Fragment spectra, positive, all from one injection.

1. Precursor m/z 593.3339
124.075 ... 6.08 = C7H10NO+;
180.102 ... 100.00 = C10H14NO2+;
181.105 ... 13.04;
301.154 ... 8.74 = C17H21N2O3+;
303.170 ... 45.19 = C17H23N2O3+;
304.174 ... 7.40;
343.166 ... 10.78 = C19H23N2O4+;
344.171 ... 9.63;
466.356 ... 2.17;
468.249 ... 7.28 = C26H34N3O5+;
469.254 ... 2.45;
591.367 ... 3.87
-> [M+H]+ of C33H44N4O6; best candidate, uncertain: Urobilinogen, CCC1=C(C)C(Cc2[nH]c(Cc3[nH]c(CC4NC(=O)C(C)=C4CC)c(C)c3CCC(=O)O)c(CCC(=O)O)c2C)NC1=O. Class: Tetrapyrroles and derivatives. Retention 5.4 min.
Possible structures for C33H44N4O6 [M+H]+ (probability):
  64% Urobilinogen, CCC1=C(C)C(Cc2[nH]c(Cc3[nH]c(CC4NC(=O)C(C)=C4CC)c(C)c3CCC(=O)O)c(CCC(=O)O)c2C)NC1=O
  6% CCC1=C(C)C(Cc2[nH]c(Cc3[nH]c(CC4NC(=O)C(CC)=C4C)c(C)c3CCC(=O)O)c(CCC(=O)O)c2C)NC1=O
  30% other

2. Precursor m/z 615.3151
146.057 ... 4.89;
147.067 ... 2.02;
148.076 ... 2.45;
180.104 ... 5.74;
188.070 ... 2.64;
190.083 ... 3.83;
202.085 ... 67.04 = C10H13NNaO2+;
203.087 ... 8.44;
229.132 ... 2.08;
281.160 ... 5.63 = C13H21N4O3+;
287.141 ... 3.53;
303.175 ... 5.70 = C22H23O+;
313.153 ... 100.00 = C16H22N2NaO3+;
314.155 ... 24.95;
325.152 ... 50.73 = C17H22N2NaO3+;
326.156 ... 11.15;
329.151 ... 2.17;
347.129 ... 3.71;
366.149 ... 2.45;
490.230 ... 8.26 = C26H33N3NaO5+;
491.226 ... 2.02;
615.315 ... 26.86 = precursor
-> Likely Urobilinogen, CCC1=C(C)C(Cc2[nH]c(Cc3[nH]c(CC4NC(=O)C(C)=C4CC)c(C)c3CCC(=O)O)c(CCC(=O)O)c2C)NC1=O (C33H44N4O6, [M+Na]+). Retention 5.5 min.
Possible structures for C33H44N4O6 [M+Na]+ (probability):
  71% Urobilinogen, CCC1=C(C)C(Cc2[nH]c(Cc3[nH]c(CC4NC(=O)C(C)=C4CC)c(C)c3CCC(=O)O)c(CCC(=O)O)c2C)NC1=O
  8% CCC1=C(C)C(Cc2[nH]c(Cc3[nH]c(CC4NC(=O)C(CC)=C4C)c(C)c3CCC(=O)O)c(CCC(=O)O)c2C)NC1=O
  21% other

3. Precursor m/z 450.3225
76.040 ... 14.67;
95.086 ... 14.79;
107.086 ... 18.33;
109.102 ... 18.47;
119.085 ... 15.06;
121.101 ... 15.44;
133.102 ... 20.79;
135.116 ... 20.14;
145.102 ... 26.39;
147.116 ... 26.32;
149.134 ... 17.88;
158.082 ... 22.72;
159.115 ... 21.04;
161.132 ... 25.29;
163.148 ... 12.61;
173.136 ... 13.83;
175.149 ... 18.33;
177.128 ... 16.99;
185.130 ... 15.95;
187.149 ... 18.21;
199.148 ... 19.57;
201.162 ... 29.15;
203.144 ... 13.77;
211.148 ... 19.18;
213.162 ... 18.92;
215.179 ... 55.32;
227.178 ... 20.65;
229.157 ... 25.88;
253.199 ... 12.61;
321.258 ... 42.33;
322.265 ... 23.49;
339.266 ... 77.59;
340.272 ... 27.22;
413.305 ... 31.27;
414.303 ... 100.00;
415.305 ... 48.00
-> Ion formula C26H44NO5+; adduct and structure open. This scan alone may not settle the call. Retention 5.5 min.

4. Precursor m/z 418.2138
105.071 ... 7.07;
109.101 ... 3.93;
126.021 ... 3.22;
130.065 ... 100.00 = C9H8N+;
131.068 ... 10.47;
133.100 ... 5.43;
135.118 ... 5.00;
145.100 ... 3.25;
147.117 ... 7.76 = C11H15+;
152.069 ... 3.68;
161.131 ... 5.33;
199.153 ... 2.72;
215.179 ... 3.15;
229.134 ... 27.42 = C14H17N2O+;
230.135 ... 3.82;
242.137 ... 3.65;
249.184 ... 2.86;
271.138 ... 3.15;
273.162 ... 6.61;
287.140 ... 3.36;
289.114 ... 2.72;
289.154 ... 71.29 = C16H21N2O3+;
290.156 ... 14.22;
301.155 ... 23.27 = C17H21N2O3+;
365.091 ... 3.90;
398.305 ... 2.97;
416.282 ... 4.18
-> C25H28N3O3+; most likely C25H27N3O3 as [M+H]+. No structure assigned. Retention 5.5 min.

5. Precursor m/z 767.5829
247.169 ... 3.51;
309.258 ... 56.01 = C23H33+;
310.260 ... 11.46;
319.248 ... 4.47 = C17H35O5+;
321.250 ... 3.14;
327.268 ... 4.92 = C23H35O+;
337.253 ... 27.22 = C24H33O+;
355.265 ... 75.20;
356.267 ... 21.90;
357.281 ... 29.47;
358.280 ... 5.22;
373.170 ... 3.18;
373.274 ... 100.00 = C24H37O3+;
374.159 ... 6.14;
374.280 ... 23.74;
375.213 ... 13.76;
375.276 ... 4.29;
377.232 ... 6.25 = C22H33O5+;
378.265 ... 4.07;
379.182 ... 3.51;
379.220 ... 4.88;
379.248 ... 6.73 = C22H35O5+;
379.274 ... 6.62;
391.285 ... 36.35 = C24H39O4+;
392.251 ... 2.92;
392.288 ... 11.87;
413.263 ... 3.74
-> [M+H]+ of C48H78O7; a weak lead is CC(CCC(=O)OC1CCC2(C)C(C1)CC(O)C1C2CCC2(C)C(C(C)CCC(=O)O)CCC12)C1CCC2C3C(O)CC4CC(O)CCC4(C)C3CCC12C or something close to it. Retention 5.7 min.
Possible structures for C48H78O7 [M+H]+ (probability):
  10% CC(CCC(=O)OC1CCC2(C)C(CCC3C2CC(O)C2(C)C(C(C)CCC(=O)O)CCC32)C1)C1CCC2C3CCC4CC(O)CCC4(C)C3CC(O)C12C
  10% CC(CCC(=O)OC1CCC2(C)C(C1)CC(O)C1C2CCC2(C)C(C(C)CCC(=O)O)CCC12)C1CCC2C3C(O)CC4CC(O)CCC4(C)C3CCC12C
  4% CC(CCC(=O)O)C1CCC2C3C(O)CC4CC(OC(=O)CCC(C)C5CCC6C7CCC8CC(O)CCC8(C)C7CC(O)C56C)CCC4(C)C3CCC12C
  3% CC(CCC(=O)OC1CCC2(C)C(CCC3C2CC(O)C2(C)C(C(C)CCC(=O)O)CCC32)C1)C1CCC2C3C(O)CC4CC(O)CCC4(C)C3CCC12C
  73% other

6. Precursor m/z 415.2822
95.086 ... 12.85 = C7H11+;
109.100 ... 10.48;
119.087 ... 11.82;
121.101 ... 15.48 = C9H13+;
133.099 ... 12.67;
135.114 ... 12.73;
143.083 ... 10.66;
145.102 ... 26.93 = C11H13+;
147.116 ... 24.74 = C11H15+;
149.132 ... 13.77 = C11H17+;
157.100 ... 12.55 = C12H13+;
159.117 ... 18.47 = C12H15+;
161.132 ... 19.25 = C12H17+;
163.146 ... 8.78;
173.134 ... 10.42;
183.118 ... 7.92;
185.133 ... 12.73 = C14H17+;
187.151 ... 10.97;
199.150 ... 19.92;
200.150 ... 8.78;
201.162 ... 9.75;
213.165 ... 19.68;
225.159 ... 10.48;
227.179 ... 10.48 = C17H23+;
239.178 ... 15.48;
241.199 ... 7.13;
253.197 ... 8.35;
254.203 ... 11.03;
255.207 ... 14.44;
287.200 ... 9.39 = C19H27O2+;
301.214 ... 14.26 = C18H30NaO2+;
357.280 ... 20.47 = C24H37O2+ (loss of H3NaO2);
395.293 ... 100.00;
396.298 ... 32.10;
413.261 ... 11.33;
415.284 ... 27.25 = precursor
-> Ion formula probably C24H40NaO4+. Retention 6.0 min.

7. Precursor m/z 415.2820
105.070 ... 8.31 = C8H9+;
107.085 ... 12.60 = C8H11+;
109.101 ... 8.48 = C8H13+;
119.086 ... 10.71 = C9H11+;
121.102 ... 10.13 = C9H13+;
131.085 ... 7.87 = C10H11+;
133.101 ... 9.94 = C10H13+;
135.118 ... 7.80;
145.101 ... 24.01 = C11H13+;
147.117 ... 12.99 = C11H15+;
157.102 ... 7.44 = C12H13+;
159.117 ... 21.61 = C12H15+;
161.133 ... 11.38 = C12H17+;
171.117 ... 11.12 = C13H15+;
173.132 ... 17.41 = C13H17+;
185.134 ... 10.17;
187.148 ... 8.77 = C14H19+;
199.147 ... 19.15 = C15H19+;
213.163 ... 19.03 = C16H21+;
215.179 ... 10.35 = C16H23+;
227.179 ... 16.81 = C17H23+;
239.180 ... 9.04;
241.195 ... 12.18 = C18H25+;
253.195 ... 7.68;
254.203 ... 13.27;
255.211 ... 20.41 = C19H27+;
287.201 ... 9.12 = C19H27O2+;
289.217 ... 12.49 = C19H29O2+;
303.230 ... 10.06 = C18H32NaO2+;
315.232 ... 12.54 = C21H31O2+;
355.266 ... 6.51;
395.294 ... 8.07;
397.310 ... 100.00;
398.314 ... 37.26;
413.267 ... 20.47;
415.282 ... 35.52 = precursor
-> Ion formula C24H40NaO4+; adduct and structure open. Possibly formed in the source. Retention 6.1 min.

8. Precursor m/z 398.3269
81.070 ... 3.92;
83.084 ... 2.74;
85.029 ... 100.00 = C4H5O2+;
86.033 ... 4.19;
97.101 ... 4.28 = C7H13+;
115.961 ... 2.71;
144.101 ... 10.31;
149.133 ... 3.95;
177.159 ... 2.68;
219.211 ... 7.78 = C16H27+;
237.220 ... 5.76;
262.251 ... 2.44;
339.256 ... 13.09;
379.317 ... 4.04;
396.285 ... 2.29;
398.326 ... 83.89 = precursor
-> Ion formula C23H44NO4+; adduct and structure open. Class: Fatty Acyls. This scan alone may not settle the call. Retention 6.4 min.

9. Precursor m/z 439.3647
70.066 ... 4.92;
85.030 ... 2.29;
107.087 ... 2.74;
112.087 ... 11.71 = C5H10N3+;
115.086 ... 6.12 = C5H11N2O+;
116.071 ... 11.13 = C5H10NO2+;
121.103 ... 4.00;
130.097 ... 5.34 = C5H12N3O+;
149.131 ... 3.05;
157.106 ... 2.68;
158.092 ... 34.25 = C6H12N3O2+;
159.091 ... 4.17 = C10H11N2+;
175.120 ... 28.08 = C6H15N4O2+;
176.123 ... 2.94;
282.281 ... 2.21;
377.332 ... 2.21;
379.335 ... 3.44;
380.317 ... 19.07 = C23H42NO3+ (loss of CH5N3);
381.318 ... 5.81;
400.178 ... 2.40;
422.336 ... 10.06 = C24H44N3O3+ (loss of NH3);
423.340 ... 4.64;
439.365 ... 100.00 = precursor
-> Tentatively the lipid FA 18:1 amide of arginine (C24H46N4O3, [M+H]+). Retention 6.5 min.

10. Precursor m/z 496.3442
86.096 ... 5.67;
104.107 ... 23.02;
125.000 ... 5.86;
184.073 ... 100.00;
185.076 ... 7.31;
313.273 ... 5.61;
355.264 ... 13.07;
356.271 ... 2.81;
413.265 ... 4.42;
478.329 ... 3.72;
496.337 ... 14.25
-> Low-mass fragments fit 104.107 C5H14NO+, 86.096 C5H12N+. Possible markers: 104.107 (choline). Retention 6.6 min.

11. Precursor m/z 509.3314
80.948 ... 3.83;
136.086 ... 4.33;
165.091 ... 64.26 = C10H13O2+;
205.121 ... 28.83;
206.125 ... 5.63;
245.048 ... 100.00 = C10H13O5S+;
246.049 ... 13.56;
285.079 ... 32.54 = C13H17O5S+;
337.279 ... 8.29;
471.274 ... 4.19;
477.294 ... 4.33;
489.281 ... 4.82;
507.319 ... 3.88
-> C29H49O5S+; most likely C29H48O5S as [M+H]+. No structure assigned. Retention 6.6 min.
Possible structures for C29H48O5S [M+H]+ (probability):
  10% Cc1c(C)c2c(c(C)c1OS(=O)(=O)O)CCC(C)(C=CCC(C)CCCC(C)CCCC(C)C)O2 (in silico)
  90% other

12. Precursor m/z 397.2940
85.029 ... 17.64 = C4H5O2+;
121.101 ... 6.27 = C9H13+;
133.103 ... 3.95;
135.121 ... 4.89;
145.106 ... 4.94;
161.134 ... 4.35;
283.263 ... 5.93 = C18H35O2+;
311.299 ... 5.93;
337.205 ... 7.81;
341.267 ... 7.61 = C18H38NaO4+ (loss of C3H4O);
397.293 ... 100.00 = precursor
-> Tentatively the lipid MG 18:0;O (C21H42O5, [M+Na]+). Another ion of the same compound would help confirm this. Retention 6.8 min.

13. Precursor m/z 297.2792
67.054 ... 10.00 = C5H7+;
69.071 ... 13.95;
71.085 ... 9.50 = C5H11+;
77.039 ... 6.01 = C6H5+;
79.054 ... 15.37 = C6H7+;
81.070 ... 31.67 = C6H9+;
83.086 ... 34.96 = C6H11+;
85.100 ... 7.57;
91.053 ... 7.85;
93.069 ... 45.48 = C7H9+;
94.072 ... 6.10;
95.086 ... 52.00 = C7H11+;
97.065 ... 33.08 = C6H9O+;
97.101 ... 36.89 = C7H13+;
107.086 ... 60.84 = C8H11+;
109.100 ... 23.68;
111.080 ... 17.35 = C7H11O+;
111.117 ... 12.76 = C8H15+;
121.101 ... 95.31 = C9H13+;
122.106 ... 7.20;
123.119 ... 6.01;
125.096 ... 18.13 = C8H13O+;
135.117 ... 100.00 = C10H15+;
136.121 ... 12.57;
139.110 ... 24.37;
149.132 ... 52.69 = C11H17+;
153.125 ... 7.43;
163.148 ... 35.25 = C12H19+;
165.164 ... 5.87 = C12H21+;
167.142 ... 12.85;
177.163 ... 13.82;
191.179 ... 21.85;
205.196 ... 15.00;
247.242 ... 44.02 = C18H31+ (loss of CH6O2);
248.249 ... 8.76;
265.252 ... 19.51 = C18H33O+ (loss of CH4O)
-> C19H37O2+; most likely C19H36O2 as [M+H]+. No structure assigned. Class: Fatty Acyls. Retention 8.2 min.

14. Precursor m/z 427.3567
81.071 ... 5.50;
109.102 ... 4.66;
137.097 ... 5.50 = C9H13O+;
149.096 ... 9.93 = C10H13O+;
163.112 ... 7.91 = C11H15O+;
165.092 ... 100.00 = C10H13O2+;
166.093 ... 8.42;
175.110 ... 7.52;
177.091 ... 6.57 = C11H13O2+;
184.887 ... 4.27;
189.086 ... 4.77;
191.107 ... 11.67 = C12H15O2+;
201.127 ... 6.96 = C14H17O+;
202.098 ... 5.95;
203.106 ... 11.61 = C13H15O2+;
205.121 ... 16.05;
219.136 ... 8.98;
427.354 ... 5.33 = precursor
-> C29H47O2+; most likely C29H46O2 as [M+H]+. No structure assigned. This scan alone may not settle the call. Retention 8.3 min.
Possible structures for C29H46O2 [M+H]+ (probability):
  30% CC(C)=CCCC(C)=CCCC(C)CCCC1(C)CCc2c(C)c(O)c(C)c(C)c2O1
  5% CC(C)=CCCC(C)=CCCC(C)=CCCC(C)CCc1c(C)c(O)c(C)c(C)c1O
  65% other

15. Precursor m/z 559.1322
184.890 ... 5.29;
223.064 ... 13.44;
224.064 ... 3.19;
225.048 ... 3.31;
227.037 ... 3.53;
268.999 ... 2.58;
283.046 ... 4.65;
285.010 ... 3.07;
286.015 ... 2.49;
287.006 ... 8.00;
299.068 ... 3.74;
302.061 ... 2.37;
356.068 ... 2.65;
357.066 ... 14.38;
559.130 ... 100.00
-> Reads as siloxane background ion. This scan alone may not settle the call. Retention 8.5 min.

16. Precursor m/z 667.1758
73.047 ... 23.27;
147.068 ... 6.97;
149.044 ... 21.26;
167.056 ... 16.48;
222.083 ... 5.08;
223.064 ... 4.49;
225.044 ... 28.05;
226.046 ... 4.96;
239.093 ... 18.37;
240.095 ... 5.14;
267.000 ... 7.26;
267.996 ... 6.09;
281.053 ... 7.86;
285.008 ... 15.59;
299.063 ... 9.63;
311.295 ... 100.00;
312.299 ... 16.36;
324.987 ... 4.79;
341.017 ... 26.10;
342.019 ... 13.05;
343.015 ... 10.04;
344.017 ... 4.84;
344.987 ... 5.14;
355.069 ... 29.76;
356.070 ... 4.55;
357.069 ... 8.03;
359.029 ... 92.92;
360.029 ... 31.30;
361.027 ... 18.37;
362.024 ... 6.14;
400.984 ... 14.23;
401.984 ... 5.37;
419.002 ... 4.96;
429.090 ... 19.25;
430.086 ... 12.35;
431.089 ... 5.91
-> Reads as siloxane background ion. Retention 9.5 min.

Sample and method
Organism or sample type: Acinonyx jubatus
Instrument: maXis
Study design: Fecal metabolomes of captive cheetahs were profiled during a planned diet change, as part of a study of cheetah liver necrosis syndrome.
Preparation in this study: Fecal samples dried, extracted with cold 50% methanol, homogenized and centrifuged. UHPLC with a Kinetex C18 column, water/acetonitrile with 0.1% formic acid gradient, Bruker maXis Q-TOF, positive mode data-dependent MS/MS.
Sample: treatment: diet transition phase 2; method: C18 UHPLC, maXis Q-TOF, positive mode; extract: 50% methanol; material: feces
Data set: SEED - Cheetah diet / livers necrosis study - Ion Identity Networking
